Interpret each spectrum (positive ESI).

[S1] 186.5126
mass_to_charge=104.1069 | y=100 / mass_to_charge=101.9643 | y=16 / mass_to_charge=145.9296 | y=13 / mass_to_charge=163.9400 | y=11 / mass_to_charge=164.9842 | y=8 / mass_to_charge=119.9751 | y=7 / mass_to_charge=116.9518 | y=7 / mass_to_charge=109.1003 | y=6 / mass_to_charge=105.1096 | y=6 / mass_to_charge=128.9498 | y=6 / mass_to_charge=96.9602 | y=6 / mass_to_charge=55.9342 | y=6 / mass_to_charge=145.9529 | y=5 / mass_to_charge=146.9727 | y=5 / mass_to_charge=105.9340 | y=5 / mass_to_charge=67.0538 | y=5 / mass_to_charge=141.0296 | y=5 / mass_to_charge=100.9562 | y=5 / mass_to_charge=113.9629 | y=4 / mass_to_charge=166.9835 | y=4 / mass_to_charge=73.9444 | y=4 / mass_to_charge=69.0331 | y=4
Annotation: Not annotated. Observed at 1.5 min.

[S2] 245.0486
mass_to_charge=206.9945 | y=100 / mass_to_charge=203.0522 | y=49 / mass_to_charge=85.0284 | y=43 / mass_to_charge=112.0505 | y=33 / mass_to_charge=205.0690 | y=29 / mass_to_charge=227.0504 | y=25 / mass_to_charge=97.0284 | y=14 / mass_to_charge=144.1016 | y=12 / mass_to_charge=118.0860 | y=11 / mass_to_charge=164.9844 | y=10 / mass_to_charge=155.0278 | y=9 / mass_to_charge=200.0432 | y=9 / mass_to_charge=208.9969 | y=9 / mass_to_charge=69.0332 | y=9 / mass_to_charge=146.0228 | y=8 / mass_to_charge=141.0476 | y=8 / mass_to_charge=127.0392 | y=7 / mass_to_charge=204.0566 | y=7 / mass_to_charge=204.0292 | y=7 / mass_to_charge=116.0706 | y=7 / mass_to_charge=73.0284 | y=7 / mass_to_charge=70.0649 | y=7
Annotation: Low-mass fragments fit 127.0392 C6H7O3+, 97.0284 C5H5O2+, 85.0284 C4H5O2+, 73.0284 C3H5O2+. Observed at 1.3 min.

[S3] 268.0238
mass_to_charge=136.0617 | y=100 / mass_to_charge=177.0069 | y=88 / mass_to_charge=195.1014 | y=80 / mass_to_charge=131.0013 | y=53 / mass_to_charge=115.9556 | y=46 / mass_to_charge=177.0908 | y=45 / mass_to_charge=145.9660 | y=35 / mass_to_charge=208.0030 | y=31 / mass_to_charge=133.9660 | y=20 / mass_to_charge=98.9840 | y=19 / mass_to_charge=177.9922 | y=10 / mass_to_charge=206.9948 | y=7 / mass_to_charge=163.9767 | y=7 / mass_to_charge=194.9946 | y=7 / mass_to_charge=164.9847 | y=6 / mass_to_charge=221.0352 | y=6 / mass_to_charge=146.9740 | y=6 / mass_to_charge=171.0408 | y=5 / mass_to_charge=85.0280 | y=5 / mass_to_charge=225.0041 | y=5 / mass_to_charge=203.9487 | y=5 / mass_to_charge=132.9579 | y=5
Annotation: Neutral losses: C2H4O2 to 208.0030. Low-mass fragments fit 85.0280 C4H5O2+. Observed at 1.4 min.

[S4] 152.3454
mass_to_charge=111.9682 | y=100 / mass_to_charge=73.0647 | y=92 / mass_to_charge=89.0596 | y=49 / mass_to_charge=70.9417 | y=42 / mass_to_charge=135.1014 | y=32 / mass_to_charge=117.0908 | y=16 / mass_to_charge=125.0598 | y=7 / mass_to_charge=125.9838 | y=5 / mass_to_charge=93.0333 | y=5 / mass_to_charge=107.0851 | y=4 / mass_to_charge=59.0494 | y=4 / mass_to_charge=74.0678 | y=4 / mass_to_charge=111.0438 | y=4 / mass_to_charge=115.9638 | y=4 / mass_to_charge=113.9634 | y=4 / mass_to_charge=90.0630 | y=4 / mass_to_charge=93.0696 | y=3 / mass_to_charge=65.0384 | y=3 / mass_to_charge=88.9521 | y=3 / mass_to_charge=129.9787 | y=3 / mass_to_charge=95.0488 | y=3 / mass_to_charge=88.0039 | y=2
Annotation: No confident match or formula. Observed at 0.3 min.

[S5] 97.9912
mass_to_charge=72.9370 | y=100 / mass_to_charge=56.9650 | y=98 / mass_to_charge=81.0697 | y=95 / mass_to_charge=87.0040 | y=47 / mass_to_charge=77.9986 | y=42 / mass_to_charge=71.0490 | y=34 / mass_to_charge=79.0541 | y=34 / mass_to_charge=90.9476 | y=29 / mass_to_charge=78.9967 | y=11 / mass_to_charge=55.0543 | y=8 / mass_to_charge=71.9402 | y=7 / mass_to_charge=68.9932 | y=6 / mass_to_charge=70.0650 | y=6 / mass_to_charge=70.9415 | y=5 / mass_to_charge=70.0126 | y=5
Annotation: Not annotated. Observed at 2.9 min.

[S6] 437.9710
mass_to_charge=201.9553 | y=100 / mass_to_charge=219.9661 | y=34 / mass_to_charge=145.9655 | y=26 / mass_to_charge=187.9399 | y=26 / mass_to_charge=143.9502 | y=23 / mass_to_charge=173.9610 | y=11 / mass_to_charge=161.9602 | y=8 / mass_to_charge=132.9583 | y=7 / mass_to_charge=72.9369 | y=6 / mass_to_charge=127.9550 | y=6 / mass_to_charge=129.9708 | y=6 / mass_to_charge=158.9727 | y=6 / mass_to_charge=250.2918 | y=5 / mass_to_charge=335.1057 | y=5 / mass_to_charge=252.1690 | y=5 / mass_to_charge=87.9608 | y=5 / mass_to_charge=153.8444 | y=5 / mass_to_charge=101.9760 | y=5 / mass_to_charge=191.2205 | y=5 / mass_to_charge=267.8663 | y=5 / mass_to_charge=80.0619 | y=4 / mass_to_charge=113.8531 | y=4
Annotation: Reads as inorganic or metal-containing ion. Estimated probability 0.80. Observed at 1.9 min.

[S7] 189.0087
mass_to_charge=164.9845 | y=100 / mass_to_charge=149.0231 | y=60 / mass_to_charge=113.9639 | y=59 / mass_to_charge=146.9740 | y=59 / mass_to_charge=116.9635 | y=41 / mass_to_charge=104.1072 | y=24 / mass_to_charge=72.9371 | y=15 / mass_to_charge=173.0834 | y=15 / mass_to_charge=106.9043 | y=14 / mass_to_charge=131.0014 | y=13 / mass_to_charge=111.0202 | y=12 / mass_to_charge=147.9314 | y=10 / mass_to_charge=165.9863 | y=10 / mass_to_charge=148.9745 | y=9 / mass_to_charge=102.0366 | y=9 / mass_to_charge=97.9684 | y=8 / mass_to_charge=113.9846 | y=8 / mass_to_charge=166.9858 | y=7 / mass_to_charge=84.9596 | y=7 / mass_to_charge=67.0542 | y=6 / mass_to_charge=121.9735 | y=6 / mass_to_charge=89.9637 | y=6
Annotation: Reads as inorganic or metal-containing ion. Estimated probability 0.65. Observed at 1.5 min.

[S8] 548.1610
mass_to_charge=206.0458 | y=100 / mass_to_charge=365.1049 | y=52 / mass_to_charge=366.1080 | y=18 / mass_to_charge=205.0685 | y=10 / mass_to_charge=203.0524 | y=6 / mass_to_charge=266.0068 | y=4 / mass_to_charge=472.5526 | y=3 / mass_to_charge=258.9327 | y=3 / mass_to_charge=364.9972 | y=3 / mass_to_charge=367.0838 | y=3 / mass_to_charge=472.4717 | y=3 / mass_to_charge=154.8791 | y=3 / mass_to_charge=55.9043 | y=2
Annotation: No confident match or formula. Observed at 1.3 min.

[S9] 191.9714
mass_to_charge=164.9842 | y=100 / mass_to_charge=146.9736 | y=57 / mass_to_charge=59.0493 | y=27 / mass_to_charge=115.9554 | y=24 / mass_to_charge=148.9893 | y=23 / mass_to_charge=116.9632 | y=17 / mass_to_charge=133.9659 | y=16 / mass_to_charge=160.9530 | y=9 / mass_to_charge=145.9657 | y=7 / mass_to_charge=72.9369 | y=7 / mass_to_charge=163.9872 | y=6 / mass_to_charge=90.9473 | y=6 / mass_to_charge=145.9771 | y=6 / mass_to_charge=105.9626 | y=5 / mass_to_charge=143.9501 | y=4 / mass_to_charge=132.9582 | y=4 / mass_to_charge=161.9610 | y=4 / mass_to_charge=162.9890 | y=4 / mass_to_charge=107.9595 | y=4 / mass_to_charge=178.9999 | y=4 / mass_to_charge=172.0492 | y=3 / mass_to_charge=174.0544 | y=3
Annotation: Reads as inorganic or metal-containing ion. Estimated probability 0.80. Observed at 1.5 min.

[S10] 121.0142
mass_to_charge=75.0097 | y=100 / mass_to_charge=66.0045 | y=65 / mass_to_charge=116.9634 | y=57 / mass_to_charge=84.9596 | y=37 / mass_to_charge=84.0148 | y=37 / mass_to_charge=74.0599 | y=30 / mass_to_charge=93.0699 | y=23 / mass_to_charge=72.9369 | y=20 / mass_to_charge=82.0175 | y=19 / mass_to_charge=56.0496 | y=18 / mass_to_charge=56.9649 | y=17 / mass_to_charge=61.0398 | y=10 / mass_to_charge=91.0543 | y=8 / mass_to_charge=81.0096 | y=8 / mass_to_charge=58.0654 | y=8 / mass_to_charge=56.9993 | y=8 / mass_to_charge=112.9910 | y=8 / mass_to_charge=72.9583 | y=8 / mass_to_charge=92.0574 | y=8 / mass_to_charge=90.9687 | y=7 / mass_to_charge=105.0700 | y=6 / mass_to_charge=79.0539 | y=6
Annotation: Neutral losses: CH2O2 to 75.0097. Observed at 1.4 min.

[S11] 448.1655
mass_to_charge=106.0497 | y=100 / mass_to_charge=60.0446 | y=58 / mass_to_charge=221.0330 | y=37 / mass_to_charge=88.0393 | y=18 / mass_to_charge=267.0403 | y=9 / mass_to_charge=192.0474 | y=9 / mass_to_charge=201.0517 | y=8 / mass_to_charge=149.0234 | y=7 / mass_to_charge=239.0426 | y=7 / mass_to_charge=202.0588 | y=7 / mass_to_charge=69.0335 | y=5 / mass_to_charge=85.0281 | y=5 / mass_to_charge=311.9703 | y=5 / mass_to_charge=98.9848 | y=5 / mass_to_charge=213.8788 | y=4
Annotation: Low-mass fragments fit 106.0497 C3H8NO3+, 88.0393 C3H6NO2+, 85.0281 C4H5O2+, 69.0335 C4H5O+, 60.0446 C2H6NO+. Observed at 1.3 min.

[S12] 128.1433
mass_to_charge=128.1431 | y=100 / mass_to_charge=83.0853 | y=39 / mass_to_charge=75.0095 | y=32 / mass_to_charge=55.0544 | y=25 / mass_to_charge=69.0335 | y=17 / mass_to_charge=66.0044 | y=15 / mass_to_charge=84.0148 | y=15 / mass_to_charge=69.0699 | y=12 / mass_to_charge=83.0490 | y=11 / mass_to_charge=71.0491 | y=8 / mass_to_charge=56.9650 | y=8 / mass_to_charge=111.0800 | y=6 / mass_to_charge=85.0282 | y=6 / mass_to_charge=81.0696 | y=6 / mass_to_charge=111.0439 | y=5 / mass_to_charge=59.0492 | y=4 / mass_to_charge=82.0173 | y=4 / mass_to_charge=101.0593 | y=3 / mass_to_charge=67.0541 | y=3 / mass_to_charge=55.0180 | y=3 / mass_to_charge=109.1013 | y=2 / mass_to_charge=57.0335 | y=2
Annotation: Composition C8H18N+; not identified further. Observed at 1.5 min.

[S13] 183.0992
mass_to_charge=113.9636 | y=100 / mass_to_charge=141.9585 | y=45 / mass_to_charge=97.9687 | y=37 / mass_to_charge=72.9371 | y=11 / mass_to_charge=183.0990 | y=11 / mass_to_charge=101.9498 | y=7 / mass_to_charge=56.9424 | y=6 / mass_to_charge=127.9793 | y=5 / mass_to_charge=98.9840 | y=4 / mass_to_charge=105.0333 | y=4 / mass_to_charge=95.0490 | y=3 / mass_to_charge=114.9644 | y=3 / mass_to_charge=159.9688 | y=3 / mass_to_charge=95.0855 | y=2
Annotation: Ion formula probably C8H16NaO3+. This ion alone may not settle the call. Some main peaks are unassigned, so the spectrum may be mixed. Observed at 2.5 min.

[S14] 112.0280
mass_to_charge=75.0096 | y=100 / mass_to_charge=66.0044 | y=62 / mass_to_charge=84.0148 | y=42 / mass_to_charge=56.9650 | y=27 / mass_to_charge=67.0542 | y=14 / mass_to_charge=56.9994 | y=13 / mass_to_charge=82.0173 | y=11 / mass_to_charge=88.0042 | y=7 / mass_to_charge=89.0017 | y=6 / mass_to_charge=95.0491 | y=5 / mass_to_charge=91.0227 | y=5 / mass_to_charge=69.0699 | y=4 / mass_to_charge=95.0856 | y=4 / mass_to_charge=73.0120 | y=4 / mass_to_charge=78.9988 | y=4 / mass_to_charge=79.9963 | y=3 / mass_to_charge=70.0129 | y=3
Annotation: Neutral losses: CH2O to 82.0173. Observed at 1.5 min.

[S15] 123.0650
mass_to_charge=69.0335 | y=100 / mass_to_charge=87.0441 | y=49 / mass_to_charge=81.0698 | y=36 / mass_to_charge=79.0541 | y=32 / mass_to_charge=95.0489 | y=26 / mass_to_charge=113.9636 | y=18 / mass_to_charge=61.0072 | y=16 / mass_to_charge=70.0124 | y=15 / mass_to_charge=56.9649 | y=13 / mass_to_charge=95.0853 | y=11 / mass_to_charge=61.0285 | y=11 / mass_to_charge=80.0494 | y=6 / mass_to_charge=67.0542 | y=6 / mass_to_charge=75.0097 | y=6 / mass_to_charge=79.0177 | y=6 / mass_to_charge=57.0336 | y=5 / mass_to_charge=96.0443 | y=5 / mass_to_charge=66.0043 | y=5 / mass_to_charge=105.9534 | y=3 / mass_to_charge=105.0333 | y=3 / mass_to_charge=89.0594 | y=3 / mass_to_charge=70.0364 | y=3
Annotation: Neutral losses: 2 H2O to 87.0441, 3 H2O to 69.0335. Low-mass fragments fit 80.0494 C5H6N+, 61.0285 C2H5O2+, 57.0336 C3H5O+. Observed at 1.4 min.

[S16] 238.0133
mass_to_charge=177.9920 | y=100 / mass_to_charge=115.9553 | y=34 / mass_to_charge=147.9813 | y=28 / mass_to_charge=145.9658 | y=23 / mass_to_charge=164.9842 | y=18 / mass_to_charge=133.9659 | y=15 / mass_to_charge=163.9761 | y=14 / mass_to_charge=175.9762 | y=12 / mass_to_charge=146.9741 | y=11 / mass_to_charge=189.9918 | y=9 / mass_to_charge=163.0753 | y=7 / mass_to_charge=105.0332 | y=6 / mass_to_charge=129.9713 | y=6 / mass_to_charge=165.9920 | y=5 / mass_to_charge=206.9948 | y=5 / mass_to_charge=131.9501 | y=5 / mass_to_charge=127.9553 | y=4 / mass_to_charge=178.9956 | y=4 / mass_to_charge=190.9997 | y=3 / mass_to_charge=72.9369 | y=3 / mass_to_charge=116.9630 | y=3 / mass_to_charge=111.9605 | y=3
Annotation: Reads as inorganic or metal-containing ion. Estimated probability 0.80. Observed at 1.5 min.

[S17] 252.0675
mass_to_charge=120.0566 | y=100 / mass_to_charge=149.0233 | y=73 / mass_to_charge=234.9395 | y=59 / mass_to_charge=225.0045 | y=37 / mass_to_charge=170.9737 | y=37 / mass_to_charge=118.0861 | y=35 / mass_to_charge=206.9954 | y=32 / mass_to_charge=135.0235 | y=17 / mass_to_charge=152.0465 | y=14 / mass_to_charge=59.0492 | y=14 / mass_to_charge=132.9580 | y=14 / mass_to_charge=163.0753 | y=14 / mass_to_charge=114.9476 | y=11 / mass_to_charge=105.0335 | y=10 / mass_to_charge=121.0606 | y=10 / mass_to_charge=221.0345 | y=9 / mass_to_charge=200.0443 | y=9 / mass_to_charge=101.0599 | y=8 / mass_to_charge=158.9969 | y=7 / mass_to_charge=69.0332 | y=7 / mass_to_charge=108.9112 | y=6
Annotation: Low-mass fragments fit 101.0599 C5H9O2+, 59.0492 C3H7O+. Observed at 1.3 min.

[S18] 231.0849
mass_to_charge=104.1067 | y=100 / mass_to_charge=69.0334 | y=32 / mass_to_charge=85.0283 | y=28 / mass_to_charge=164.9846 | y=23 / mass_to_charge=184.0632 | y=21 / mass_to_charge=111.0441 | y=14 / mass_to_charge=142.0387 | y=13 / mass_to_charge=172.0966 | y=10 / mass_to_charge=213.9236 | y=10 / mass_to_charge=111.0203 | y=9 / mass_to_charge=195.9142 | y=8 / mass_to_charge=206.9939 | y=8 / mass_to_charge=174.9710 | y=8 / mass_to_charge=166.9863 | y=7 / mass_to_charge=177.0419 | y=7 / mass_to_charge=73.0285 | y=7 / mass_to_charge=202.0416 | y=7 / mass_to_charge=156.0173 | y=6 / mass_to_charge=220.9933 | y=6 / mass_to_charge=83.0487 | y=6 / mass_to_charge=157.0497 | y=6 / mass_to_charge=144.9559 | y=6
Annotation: Low-mass fragments fit 111.0441 C6H7O2+, 85.0283 C4H5O2+, 73.0285 C3H5O2+. Observed at 1.4 min.

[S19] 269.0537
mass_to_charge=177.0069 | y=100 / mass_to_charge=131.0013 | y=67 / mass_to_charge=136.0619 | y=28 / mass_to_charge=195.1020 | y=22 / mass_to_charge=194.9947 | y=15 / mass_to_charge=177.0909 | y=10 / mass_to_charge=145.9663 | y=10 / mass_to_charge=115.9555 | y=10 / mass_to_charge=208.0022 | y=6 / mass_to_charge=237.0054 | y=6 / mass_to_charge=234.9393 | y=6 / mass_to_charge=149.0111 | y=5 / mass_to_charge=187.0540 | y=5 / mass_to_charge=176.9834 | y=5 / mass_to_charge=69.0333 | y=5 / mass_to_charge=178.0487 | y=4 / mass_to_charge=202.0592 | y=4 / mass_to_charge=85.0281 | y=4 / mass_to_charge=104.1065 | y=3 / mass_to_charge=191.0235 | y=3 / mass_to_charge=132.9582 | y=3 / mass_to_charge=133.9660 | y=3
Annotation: Probably not a sample metabolite as such: calcium adduct ion, CaC7H17O8+. Estimated probability 0.51. Observed at 1.3 min.

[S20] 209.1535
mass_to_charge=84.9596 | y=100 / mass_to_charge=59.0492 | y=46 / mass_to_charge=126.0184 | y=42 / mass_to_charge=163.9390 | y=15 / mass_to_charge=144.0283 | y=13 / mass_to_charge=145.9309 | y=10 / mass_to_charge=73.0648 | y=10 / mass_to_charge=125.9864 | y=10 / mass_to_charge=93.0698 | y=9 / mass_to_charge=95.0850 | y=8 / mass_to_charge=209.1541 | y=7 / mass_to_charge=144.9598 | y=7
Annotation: Composition C13H21O2+; not identified further. A better scan would help confirm this. Some main peaks are unassigned, so the spectrum may be mixed. Observed at 3.3 min.

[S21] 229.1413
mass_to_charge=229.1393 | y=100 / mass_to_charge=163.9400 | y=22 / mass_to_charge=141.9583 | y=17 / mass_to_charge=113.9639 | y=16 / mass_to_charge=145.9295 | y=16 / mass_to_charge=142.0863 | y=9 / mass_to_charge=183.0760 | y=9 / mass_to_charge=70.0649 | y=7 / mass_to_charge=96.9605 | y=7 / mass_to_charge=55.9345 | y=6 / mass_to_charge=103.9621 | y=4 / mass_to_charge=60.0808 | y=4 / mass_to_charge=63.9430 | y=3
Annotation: Low-mass fragments fit 70.0649 C4H8N+, 60.0808 C3H10N+. Often a marker: 70.0649 (proline immonium); isomers are possible. Observed at 1.2 min.

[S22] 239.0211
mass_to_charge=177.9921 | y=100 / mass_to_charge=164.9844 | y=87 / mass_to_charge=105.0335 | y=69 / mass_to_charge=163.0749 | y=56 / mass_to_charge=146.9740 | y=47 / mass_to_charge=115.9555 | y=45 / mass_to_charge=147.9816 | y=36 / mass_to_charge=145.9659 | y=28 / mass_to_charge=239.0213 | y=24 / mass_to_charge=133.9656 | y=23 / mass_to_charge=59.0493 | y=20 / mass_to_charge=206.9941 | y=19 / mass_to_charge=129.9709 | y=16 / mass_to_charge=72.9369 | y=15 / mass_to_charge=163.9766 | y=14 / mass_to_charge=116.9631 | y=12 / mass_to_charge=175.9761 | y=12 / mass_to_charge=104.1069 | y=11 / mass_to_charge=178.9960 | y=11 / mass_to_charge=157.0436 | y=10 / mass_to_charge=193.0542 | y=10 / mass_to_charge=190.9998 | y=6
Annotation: Probably not a sample metabolite as such: iron adduct ion, FeC6H15O6+. Estimated probability 0.79. Observed at 1.4 min.

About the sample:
Organisms in the study include: Aspergillaceae sp., Meruliaceae sp.
MS platform: Q Exactive Plus
Run details: method: reverse phase LC-MS/MS, Q Exactive Plus; material: surface swab of wetted wood coupon (microbial growth); extract: ethanol swab extract
Title: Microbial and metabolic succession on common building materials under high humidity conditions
